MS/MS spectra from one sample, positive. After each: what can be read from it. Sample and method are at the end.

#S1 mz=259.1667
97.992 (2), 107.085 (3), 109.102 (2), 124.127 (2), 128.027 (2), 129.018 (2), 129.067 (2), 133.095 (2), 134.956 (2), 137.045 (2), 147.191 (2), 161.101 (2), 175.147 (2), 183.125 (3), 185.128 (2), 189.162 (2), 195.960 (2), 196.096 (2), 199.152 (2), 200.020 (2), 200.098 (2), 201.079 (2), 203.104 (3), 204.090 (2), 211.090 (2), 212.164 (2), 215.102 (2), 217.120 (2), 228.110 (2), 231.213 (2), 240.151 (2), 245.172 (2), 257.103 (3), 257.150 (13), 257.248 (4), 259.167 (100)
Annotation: Composition C15H24NaO2+; not identified further. This ion alone may not settle the call. It comes off at 223 s.

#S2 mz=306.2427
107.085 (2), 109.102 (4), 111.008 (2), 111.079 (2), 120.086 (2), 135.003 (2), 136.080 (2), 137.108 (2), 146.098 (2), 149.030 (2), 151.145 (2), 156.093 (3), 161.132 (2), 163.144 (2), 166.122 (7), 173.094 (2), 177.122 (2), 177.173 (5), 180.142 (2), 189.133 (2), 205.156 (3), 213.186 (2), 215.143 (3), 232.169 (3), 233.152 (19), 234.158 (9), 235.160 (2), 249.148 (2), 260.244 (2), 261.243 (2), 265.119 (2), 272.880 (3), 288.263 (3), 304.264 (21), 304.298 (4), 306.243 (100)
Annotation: Fragment formulas: 233.152 C15H21O2+, 166.122 C10H16NO+, 109.102 C8H13+. Tentative composition C19H32NO2+. It comes off at 454 s.

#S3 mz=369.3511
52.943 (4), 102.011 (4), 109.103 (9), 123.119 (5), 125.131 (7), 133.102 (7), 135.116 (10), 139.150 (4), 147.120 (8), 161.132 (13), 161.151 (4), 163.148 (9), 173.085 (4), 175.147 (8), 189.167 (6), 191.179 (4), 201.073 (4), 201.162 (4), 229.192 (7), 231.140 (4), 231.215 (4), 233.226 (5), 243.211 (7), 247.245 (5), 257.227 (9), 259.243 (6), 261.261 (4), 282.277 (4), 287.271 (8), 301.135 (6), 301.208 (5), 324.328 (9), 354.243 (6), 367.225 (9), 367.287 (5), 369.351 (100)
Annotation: Main product ions: 161.132 C12H17+, 135.116 C10H15+, 109.103 C8H13+. Tentative composition C27H45+. It comes off at 395 s.

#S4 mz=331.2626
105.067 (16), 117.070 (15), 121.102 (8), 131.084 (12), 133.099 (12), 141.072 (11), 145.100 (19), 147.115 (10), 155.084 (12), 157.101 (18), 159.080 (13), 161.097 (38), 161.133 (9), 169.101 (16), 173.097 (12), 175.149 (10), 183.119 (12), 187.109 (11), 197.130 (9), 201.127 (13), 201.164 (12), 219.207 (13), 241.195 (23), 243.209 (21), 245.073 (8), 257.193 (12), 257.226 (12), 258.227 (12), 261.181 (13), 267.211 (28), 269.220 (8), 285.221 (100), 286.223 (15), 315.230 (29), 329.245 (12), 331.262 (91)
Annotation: Fragments: 315.230 C21H31O2+, 285.221 C20H29O+, 267.211 C20H27+, 243.209 C18H27+, 241.195 C18H25+, 161.097 C11H13O+. Tentative composition C22H35O2+. It comes off at 445 s.

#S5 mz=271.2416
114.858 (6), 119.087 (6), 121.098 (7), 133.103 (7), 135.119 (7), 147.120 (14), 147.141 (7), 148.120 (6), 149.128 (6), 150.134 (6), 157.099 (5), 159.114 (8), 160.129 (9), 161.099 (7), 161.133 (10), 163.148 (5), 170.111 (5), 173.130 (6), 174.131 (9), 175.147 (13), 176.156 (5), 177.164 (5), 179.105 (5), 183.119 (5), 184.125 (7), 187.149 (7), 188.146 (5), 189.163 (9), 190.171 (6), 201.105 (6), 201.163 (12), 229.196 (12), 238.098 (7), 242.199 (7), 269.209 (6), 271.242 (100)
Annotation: Assigned ions: 229.196 C17H25+, 201.163 C15H21+, 189.163 C14H21+, 187.149 C14H19+, 175.147 C13H19+, 161.133 C12H17+. Tentative composition C20H31+. It comes off at 442 s.

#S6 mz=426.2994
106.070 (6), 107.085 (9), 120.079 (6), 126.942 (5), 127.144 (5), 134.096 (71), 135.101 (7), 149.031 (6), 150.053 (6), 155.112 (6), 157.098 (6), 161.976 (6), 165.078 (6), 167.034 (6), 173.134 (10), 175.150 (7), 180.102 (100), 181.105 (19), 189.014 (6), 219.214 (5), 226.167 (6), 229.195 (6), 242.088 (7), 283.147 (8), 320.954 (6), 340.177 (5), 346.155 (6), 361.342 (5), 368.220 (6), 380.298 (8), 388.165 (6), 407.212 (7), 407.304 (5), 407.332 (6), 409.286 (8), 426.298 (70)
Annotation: Assigned ions: 180.102 C10H14NO2+, 134.096 C9H12N+, 107.085 C8H11+. Likely Spongidepsin, C#CCCCC1CC(C)CCC(C)CC(C)C(=O)N(C)C(Cc2ccccc2)C(=O)O1 (C27H39NO3, [M+H]+). It comes off at 469 s.
Structure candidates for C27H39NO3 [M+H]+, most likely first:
  Spongidepsin, C#CCCCC1CC(C)CCC(C)CC(C)C(=O)N(C)C(Cc2ccccc2)C(=O)O1: 71%
  not listed: 29%

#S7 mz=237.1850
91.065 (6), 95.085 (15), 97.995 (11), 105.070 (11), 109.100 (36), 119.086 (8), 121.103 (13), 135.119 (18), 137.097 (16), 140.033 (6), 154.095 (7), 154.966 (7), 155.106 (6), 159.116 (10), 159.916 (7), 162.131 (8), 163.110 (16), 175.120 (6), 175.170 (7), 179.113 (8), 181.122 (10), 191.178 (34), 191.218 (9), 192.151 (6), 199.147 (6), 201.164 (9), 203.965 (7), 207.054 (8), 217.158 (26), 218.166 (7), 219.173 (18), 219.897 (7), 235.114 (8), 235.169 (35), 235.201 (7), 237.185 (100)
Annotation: Fragments: 219.173 C15H23O+, 191.178 C14H23+, 163.110 C11H15O+, 137.097 C9H13O+, 109.100 C8H13+, 95.085 C7H11+. Ion C15H25O2+, likely [M+H]+ of C15H24O2; structure open. It comes off at 319 s.

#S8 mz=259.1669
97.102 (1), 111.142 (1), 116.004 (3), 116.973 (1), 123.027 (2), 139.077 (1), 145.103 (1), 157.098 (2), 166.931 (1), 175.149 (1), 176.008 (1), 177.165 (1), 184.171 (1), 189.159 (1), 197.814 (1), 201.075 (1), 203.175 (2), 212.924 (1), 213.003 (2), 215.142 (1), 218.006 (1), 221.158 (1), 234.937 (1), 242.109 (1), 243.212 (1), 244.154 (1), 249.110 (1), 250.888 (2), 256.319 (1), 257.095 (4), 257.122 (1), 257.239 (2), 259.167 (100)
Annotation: Composition C15H24NaO2+; not identified further. This ion alone may not settle the call. It comes off at 322 s.

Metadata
Organism: Cyanobacteria
Instrument: maXis
Preparation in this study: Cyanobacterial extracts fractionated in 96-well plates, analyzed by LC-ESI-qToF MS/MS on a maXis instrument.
This injection: method: LC-ESI-qToF MS/MS, maXis
Project: Cyanobacteria
